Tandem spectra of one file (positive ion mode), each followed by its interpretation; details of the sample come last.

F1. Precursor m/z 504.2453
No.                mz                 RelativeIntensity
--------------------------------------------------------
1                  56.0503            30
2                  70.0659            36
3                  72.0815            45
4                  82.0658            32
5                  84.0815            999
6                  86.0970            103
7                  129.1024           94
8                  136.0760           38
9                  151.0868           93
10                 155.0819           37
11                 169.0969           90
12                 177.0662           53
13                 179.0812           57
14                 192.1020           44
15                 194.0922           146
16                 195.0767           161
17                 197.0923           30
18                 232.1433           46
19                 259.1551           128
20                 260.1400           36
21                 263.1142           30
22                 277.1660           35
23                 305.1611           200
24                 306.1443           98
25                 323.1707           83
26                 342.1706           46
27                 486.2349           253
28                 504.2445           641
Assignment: Ion formula probably C24H34N5O7+. CE 27.5.
Fragment ions: 72.0815 C4H10N+ | 84.0815 C5H10N+ | 86.0970 C5H12N+ | 129.1024 C6H13N2O+ | 151.0868 C8H11N2O+ | 169.0969 C8H13N2O2+ | 177.0662 C9H9N2O2+ | 179.0812 C9H11N2O2+ | 192.1020 C11H14NO2+ | 194.0922 C9H12N3O2+ | 195.0767 C9H11N2O3+ | 306.1443 C15H20N3O4+ (C9H14N2O3 lost) | 323.1707 C15H23N4O4+ (C9H11NO3 lost) | 342.1706 C20H24NO4+ (C4H10N4O3 lost) | 486.2349 C24H32N5O6+ (H2O lost) | 504.2445 C24H34N5O7+ precursor

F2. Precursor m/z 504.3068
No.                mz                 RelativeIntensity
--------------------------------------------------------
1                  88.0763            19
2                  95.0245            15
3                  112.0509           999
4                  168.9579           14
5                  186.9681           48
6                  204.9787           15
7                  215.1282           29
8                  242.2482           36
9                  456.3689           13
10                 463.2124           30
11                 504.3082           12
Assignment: Ion formula probably C27H42N3O6+. CE 27.5.
Fragment ions: 112.0509 C4H6N3O+ | 504.3082 C27H42N3O6+ precursor
Possible structures for C27H41N3O6 [M+H]+ (probability): CCC=CCC=CCC=CCCCCCCCC(=O)Nc1ccn(C2OC(CO)C(O)C2O)c(=O)n1 14% | not listed 86%

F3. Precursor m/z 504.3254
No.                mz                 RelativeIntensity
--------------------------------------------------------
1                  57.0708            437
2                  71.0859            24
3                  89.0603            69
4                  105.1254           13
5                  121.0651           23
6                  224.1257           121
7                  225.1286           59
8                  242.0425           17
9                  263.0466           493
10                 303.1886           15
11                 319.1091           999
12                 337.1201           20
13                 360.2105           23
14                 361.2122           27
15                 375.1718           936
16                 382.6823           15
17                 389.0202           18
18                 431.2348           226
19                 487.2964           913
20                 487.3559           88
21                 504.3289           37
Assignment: Tentatively CC(C)(C)c1cc2c(c(C(C)(C)C)c1)OP(=O)(O)Oc1c(cc(C(C)(C)C)cc1C(C)(C)C)C2 (C29H43O4P, [M+NH4]+). CE 27.5.
Fragment ions: 57.0708 C4H9+ | 263.0466 C13H12O4P+ | 319.1091 C17H20O4P+ (C12H27N lost) | 375.1718 C21H28O4P+ (C8H19N lost) | 431.2348 C25H36O4P+ (C4H11N lost) | 487.2964 C29H44O4P+ (NH3 lost) | 504.3289 C29H47NO4P+ precursor
Possible structures for C29H43O4P [M+NH4]+ (probability): CC(C)(C)c1cc2c(c(C(C)(C)C)c1)OP(=O)(O)Oc1c(cc(C(C)(C)C)cc1C(C)(C)C)C2 60% | not listed 40%

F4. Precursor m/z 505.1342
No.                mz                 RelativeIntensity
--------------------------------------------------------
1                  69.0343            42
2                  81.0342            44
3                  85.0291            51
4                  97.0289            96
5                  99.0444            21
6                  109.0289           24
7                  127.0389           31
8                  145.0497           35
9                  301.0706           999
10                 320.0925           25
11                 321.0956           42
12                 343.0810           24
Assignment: Tentatively Rhamnocitrin 3-(6''-acetylglucoside), COc1cc(O)c2c(=O)c(OC3OC(COC(C)=O)C(O)C(O)C3O)c(-c3ccc(O)cc3)oc2c1 or a related isomer (C24H24O12, [M+H]+). CE 27.5.
Fragment ions: 69.0343 C4H5O+ | 81.0342 C5H5O+ | 85.0291 C4H5O2+ | 97.0289 C5H5O2+ | 301.0706 C16H13O6+
Possible structures for C24H24O12 [M+H]+ (probability): Rhamnocitrin 3-(6''-acetylglucoside), COc1cc(O)c2c(=O)c(OC3OC(COC(C)=O)C(O)C(O)C3O)c(-c3ccc(O)cc3)oc2c1 24% | COc1ccc(-c2oc3cc(O)cc(O)c3c(=O)c2OC2OC(COC(C)=O)C(O)C(O)C2O)cc1 (in silico) 3% | not listed 73%

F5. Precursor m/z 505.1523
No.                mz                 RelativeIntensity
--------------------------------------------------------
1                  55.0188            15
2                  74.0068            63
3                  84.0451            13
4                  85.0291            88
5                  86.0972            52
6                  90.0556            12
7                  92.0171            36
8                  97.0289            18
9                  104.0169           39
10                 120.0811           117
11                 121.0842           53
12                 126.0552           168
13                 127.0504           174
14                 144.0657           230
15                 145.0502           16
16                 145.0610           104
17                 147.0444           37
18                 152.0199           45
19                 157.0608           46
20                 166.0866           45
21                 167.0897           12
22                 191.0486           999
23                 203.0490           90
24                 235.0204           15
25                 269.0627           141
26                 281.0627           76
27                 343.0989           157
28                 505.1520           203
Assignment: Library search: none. No formula scored well. Losses from the precursor: C6H10O5 to 343.0989. Low-mass fragments fit 145.0610 C5H9N2O3+, 144.0657 C6H10NO3+, 127.0504 C5H7N2O2+, 126.0552 C6H8NO2+, 120.0811 C8H10N+, 86.0972 C5H12N+, 85.0291 C4H5O2+. CE 27.5.

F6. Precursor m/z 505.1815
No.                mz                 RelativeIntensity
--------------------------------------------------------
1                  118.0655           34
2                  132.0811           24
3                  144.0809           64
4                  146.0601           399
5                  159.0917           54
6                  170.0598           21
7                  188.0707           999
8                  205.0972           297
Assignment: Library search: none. Candidate ion formulas, none certain: C24H29N2O10+ (score 0.69, explains 100%). Under C24H29N2O10+: peaks explained: 205.0972 C11H13N2O2+, 188.0707 C11H10NO2+, 159.0917 C10H11N2+, 146.0601 C9H8NO+, 144.0809 C10H10N+. CE 27.5.

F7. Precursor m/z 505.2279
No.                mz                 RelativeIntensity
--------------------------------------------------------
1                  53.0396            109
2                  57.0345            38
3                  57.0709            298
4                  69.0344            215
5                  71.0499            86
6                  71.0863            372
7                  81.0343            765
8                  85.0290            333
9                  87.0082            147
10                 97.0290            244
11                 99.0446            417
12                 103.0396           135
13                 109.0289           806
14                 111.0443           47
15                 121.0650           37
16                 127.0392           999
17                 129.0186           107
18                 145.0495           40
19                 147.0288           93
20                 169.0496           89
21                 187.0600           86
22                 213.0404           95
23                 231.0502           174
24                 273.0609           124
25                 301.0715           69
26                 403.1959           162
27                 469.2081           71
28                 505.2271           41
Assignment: Ion C23H37O12+, likely [M+H]+ of C23H36O12; structure open. CE 27.5.
Fragment ions: 53.0396 C4H5+ | 57.0709 C4H9+ | 69.0344 C4H5O+ | 71.0499 C4H7O+ | 71.0863 C5H11+ | 81.0343 C5H5O+ | 85.0290 C4H5O2+ | 87.0082 C3H3O3+ | 97.0290 C5H5O2+ | 99.0446 C5H7O2+ | 103.0396 C4H7O3+ | 109.0289 C6H5O2+ | 111.0443 C6H7O2+ | 127.0392 C6H7O3+ | 129.0186 C5H5O4+ | 145.0495 C6H9O4+ | 147.0288 C5H7O5+ | 169.0496 C8H9O4+ | 187.0600 C8H11O5+ | 213.0404 C9H9O6+ | 231.0502 C9H11O7+ | 273.0609 C11H13O8+ | 403.1959 C19H31O9+ (C4H6O3 lost) | 469.2081 C23H33O10+ (2 H2O lost) | 505.2271 C23H37O12+ precursor

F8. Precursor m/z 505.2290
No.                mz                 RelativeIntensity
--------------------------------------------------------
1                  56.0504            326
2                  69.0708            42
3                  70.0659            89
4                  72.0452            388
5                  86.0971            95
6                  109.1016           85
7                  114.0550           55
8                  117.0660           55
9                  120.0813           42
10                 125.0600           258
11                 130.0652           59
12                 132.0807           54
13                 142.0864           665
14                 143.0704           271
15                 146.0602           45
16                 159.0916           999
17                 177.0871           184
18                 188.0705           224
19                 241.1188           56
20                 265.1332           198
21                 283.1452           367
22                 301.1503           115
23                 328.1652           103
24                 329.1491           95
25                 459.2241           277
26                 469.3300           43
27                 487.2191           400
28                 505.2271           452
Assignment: Ion formula probably C24H33N4O8+. CE 27.5.
Fragment ions: 56.0504 C3H6N+ | 69.0708 C5H9+ | 70.0659 C4H8N+ | 72.0452 C3H6NO+ | 86.0971 C5H12N+ | 109.1016 C8H13+ | 114.0550 C5H8NO2+ | 117.0660 C4H9N2O2+ | 120.0813 C8H10N+ | 125.0600 C7H9O2+ | 130.0652 C9H8N+ | 132.0807 C9H10N+ | 142.0864 C7H12NO2+ | 143.0704 C7H11O3+ | 146.0602 C9H8NO+ | 159.0916 C10H11N2+ | 177.0871 C6H13N2O4+ | 188.0705 C11H10NO2+ | 241.1188 C11H17N2O4+ | 265.1332 C17H17N2O+ | 283.1452 C17H19N2O2+ | 301.1503 C12H21N4O5+ | 328.1652 C18H22N3O3+ (C6H11NO5 lost) | 329.1491 C18H21N2O4+ (C6H12N2O4 lost) | 459.2241 C23H31N4O6+ (CH2O2 lost) | 487.2191 C24H31N4O7+ (H2O lost) | 505.2271 C24H33N4O8+ precursor

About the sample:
Organism listed for the study: Astragalus membranaceus
Instrument: Q Exactive
Dataset: Reference metabolome of Astragalus membranaceus, several tissues, redundant spectra removed
